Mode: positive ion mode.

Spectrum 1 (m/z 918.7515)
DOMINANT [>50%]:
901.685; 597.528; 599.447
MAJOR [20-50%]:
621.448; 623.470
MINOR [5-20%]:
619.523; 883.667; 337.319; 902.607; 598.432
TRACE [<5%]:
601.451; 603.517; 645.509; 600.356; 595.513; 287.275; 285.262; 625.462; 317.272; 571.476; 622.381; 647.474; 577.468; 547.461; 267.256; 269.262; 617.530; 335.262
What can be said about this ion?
Best ion formula, uncertain: C59H100NO6+. Some main peaks are unassigned, so the spectrum may be mixed. Observed at 1565 s.

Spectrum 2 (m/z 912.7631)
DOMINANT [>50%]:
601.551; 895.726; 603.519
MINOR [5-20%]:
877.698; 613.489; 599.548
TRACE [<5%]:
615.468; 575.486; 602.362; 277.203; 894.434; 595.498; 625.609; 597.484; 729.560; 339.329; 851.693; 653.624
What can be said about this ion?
Best ion formula, uncertain: C57H102NO7+. A better scan would help confirm this. Observed at 1573 s.

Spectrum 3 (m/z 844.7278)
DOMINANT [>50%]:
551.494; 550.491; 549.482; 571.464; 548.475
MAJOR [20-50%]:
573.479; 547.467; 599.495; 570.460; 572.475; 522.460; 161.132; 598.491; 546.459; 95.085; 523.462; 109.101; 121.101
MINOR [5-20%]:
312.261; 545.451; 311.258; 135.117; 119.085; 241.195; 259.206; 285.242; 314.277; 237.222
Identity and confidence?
Composition C53H96NO6+; not identified further. What was isolated is the M+2 isotope of that ion. Observed at 1578 s.

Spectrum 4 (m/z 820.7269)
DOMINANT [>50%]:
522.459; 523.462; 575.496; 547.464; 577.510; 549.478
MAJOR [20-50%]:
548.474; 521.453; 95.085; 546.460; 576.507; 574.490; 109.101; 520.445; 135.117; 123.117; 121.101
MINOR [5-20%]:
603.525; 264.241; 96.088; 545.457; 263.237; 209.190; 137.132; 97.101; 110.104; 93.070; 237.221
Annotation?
Best ion formula, uncertain: C51H96NO6+. What was isolated is the M+2 isotope of that ion. Observed at 1591 s.

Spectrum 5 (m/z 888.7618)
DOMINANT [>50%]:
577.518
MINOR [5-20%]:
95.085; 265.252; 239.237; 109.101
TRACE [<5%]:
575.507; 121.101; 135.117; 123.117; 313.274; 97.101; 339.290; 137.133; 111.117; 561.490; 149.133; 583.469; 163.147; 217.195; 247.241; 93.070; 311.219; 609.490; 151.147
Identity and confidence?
Best ion formula, uncertain: C55H102NO7+. Observed at 1597 s.
Fragment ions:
- 95.085 C7H11+
- 109.101 C8H13+
- 239.237 C16H31O+
- 265.252 C18H33O+
- 577.518 C37H69O4+

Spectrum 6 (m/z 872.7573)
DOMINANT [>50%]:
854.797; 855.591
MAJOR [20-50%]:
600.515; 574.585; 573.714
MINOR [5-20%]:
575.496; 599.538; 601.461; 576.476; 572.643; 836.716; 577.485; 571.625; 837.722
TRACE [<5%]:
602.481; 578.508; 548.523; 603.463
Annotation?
Best ion formula, uncertain: C55H100NO6+. What was isolated is the M+2 isotope of that ion. Observed at 1598 s.

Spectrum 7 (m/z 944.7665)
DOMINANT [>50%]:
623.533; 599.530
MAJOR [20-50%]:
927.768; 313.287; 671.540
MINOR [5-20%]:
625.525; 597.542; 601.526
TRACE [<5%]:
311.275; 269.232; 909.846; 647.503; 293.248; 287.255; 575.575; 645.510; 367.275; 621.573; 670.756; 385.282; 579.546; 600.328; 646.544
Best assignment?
Composition C61H102NO6+; not identified further. A better scan would help confirm this. Observed at 1600 s.

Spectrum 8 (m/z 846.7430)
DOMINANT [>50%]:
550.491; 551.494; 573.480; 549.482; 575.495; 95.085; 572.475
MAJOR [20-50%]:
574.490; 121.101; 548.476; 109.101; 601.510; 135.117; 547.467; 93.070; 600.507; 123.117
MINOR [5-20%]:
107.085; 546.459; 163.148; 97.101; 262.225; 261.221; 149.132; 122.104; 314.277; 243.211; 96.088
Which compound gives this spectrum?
Composition C53H98NO6+; not identified further. What was isolated is the M+2 isotope of that ion. Observed at 1601 s.

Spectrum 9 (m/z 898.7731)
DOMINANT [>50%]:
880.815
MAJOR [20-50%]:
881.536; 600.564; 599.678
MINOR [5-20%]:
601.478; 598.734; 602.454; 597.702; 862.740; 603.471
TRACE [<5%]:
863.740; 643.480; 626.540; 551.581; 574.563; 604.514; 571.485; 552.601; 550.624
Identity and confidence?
Best ion formula, uncertain: C57H102NO6+. What was isolated is the M+2 isotope of that ion. Observed at 1602 s.

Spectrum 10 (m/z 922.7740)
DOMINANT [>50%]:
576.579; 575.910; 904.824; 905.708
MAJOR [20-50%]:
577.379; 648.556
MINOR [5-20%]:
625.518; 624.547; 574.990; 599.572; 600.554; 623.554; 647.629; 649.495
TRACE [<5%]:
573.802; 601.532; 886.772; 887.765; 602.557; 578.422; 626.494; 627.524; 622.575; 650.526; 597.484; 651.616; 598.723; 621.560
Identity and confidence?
Best ion formula, uncertain: C59H102NO6+. What was isolated is the M+2 isotope of that ion. Observed at 1606 s.

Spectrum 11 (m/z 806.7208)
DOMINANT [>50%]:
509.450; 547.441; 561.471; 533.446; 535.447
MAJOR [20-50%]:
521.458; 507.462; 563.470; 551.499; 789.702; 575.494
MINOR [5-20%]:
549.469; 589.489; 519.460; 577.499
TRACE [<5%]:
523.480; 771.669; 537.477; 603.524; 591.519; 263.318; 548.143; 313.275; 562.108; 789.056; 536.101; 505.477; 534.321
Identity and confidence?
Composition C50H96NO6+; not identified further. Observed at 1607 s.

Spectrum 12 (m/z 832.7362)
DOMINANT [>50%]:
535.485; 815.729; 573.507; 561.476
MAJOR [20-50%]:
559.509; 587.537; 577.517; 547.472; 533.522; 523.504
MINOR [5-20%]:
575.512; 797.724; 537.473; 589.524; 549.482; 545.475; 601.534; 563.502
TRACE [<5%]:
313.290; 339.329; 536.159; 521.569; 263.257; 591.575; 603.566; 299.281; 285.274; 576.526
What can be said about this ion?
Composition C52H98NO6+; not identified further. Class: Glycerolipids. Observed at 1609 s.
Fragment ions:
- 545.475 C32H65O6+
- 547.472 C35H63O4+
- 559.509 C37H67O3+
- 561.476 C35H63NO4+•
- 563.502 C36H67O4+
- 573.507 C34H69O6+
- 577.517 C37H69O4+
- 587.537 C39H71O3+
- 797.724 C52H95NO4+•

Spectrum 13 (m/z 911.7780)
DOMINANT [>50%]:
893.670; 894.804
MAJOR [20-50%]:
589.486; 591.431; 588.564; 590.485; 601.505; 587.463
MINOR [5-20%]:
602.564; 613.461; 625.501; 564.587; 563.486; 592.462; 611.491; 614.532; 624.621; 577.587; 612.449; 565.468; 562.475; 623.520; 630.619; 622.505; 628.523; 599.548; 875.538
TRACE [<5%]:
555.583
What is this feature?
Best ion formula, uncertain: C57H103N2O6+. This ion alone may not settle the call. Observed at 1610 s.

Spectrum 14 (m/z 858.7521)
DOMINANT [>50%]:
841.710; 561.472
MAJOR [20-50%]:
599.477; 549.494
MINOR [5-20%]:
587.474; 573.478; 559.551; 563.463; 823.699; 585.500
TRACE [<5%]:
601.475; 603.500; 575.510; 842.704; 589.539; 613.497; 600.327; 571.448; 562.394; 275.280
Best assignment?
Composition C54H100NO6+; not identified further. Observed at 1611 s.

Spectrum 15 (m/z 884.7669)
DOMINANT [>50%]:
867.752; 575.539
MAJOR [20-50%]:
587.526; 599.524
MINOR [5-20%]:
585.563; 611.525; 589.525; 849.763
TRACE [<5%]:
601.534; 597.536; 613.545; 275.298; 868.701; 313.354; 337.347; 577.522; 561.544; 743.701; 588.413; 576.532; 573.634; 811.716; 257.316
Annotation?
Best ion formula, uncertain: C56H102NO6+. Observed at 1613 s.
Fragment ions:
- 575.539 C38H71O3+
- 599.524 C36H71O6+
- 611.525 C37H71O6+

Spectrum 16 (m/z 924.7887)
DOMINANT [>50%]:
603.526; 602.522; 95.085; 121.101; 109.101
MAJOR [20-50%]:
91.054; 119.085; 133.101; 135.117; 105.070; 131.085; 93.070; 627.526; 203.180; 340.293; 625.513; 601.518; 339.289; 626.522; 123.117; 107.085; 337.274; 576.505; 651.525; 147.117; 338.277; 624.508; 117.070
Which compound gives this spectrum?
Best ion formula, uncertain: C59H104NO6+. What was isolated is the M+2 isotope of that ion. Observed at 1621 s.

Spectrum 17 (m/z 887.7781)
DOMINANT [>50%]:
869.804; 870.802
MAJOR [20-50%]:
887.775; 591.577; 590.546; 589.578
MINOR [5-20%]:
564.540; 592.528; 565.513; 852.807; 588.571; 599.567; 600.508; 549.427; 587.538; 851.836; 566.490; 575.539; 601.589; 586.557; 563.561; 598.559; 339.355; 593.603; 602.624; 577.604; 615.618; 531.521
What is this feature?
Best ion formula, uncertain: C55H103N2O6+. This ion alone may not settle the call. Observed at 1623 s.

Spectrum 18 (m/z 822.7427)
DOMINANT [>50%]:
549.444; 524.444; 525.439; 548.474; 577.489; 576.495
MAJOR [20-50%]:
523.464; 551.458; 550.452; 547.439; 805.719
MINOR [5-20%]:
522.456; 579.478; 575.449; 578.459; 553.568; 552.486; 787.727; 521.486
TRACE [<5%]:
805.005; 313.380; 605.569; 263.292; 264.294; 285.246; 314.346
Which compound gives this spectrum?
Best ion formula, uncertain: C51H98NO6+. What was isolated is the M+2 isotope of that ion. Observed at 1627 s.

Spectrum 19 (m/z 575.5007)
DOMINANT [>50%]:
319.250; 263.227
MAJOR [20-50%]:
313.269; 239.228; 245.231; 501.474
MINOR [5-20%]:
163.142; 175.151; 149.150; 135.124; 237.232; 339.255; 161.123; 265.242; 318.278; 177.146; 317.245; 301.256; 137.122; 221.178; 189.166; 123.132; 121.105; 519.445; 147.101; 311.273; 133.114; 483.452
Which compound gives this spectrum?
Composition C37H67O4+; not identified further. A better scan would help confirm this. Some main peaks are unassigned, so the spectrum may be mixed. Observed at 1629 s.

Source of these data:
Species: Homo sapiens
Study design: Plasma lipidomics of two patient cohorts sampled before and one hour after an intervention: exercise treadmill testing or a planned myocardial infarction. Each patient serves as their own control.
Material: plasma
Extract: modified Folch chloroform/methanol
Method: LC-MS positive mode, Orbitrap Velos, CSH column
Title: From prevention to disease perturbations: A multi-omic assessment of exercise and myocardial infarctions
